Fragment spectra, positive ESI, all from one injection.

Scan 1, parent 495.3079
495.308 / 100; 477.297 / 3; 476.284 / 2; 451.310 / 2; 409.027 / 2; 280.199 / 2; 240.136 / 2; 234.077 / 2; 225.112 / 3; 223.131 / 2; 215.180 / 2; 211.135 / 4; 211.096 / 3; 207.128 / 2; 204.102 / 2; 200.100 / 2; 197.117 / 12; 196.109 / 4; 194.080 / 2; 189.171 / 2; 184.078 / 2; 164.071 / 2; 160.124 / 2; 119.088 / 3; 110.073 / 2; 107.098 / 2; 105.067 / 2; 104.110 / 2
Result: Best ion formula, uncertain: C29H44NaO5+. This ion alone may not settle the call. tR 365 s.

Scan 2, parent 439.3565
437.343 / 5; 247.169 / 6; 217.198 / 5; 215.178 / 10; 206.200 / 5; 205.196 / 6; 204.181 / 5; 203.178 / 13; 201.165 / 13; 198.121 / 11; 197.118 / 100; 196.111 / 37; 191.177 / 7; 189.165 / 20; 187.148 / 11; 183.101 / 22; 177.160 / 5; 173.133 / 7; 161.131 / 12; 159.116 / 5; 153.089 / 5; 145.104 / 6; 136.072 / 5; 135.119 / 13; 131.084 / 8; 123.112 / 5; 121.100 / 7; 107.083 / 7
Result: Ion formula C30H47O2+; adduct and structure open. This scan alone may not settle the call. Some main peaks are unassigned, so the spectrum may be mixed. tR 368 s.

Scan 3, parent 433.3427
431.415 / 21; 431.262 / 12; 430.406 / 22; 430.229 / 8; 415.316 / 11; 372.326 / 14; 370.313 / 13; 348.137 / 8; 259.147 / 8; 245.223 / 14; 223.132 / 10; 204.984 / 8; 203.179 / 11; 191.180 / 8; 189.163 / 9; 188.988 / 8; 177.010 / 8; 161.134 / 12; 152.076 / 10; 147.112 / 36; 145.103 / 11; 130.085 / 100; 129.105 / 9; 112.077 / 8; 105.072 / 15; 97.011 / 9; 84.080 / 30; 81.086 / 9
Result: Ion formula C26H45N2O3+; adduct and structure open. tR 370 s.

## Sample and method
Source: Mus musculus
Acquired on: impact
Study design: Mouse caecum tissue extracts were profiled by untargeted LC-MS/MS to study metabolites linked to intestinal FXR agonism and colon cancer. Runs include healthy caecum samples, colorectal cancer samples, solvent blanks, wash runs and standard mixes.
Sample: health: healthy; material: caecum tissue; method: C18 RP-UHPLC, Bruker Maxis Impact, positive ESI; extract: methanol-water (1:1)
Project: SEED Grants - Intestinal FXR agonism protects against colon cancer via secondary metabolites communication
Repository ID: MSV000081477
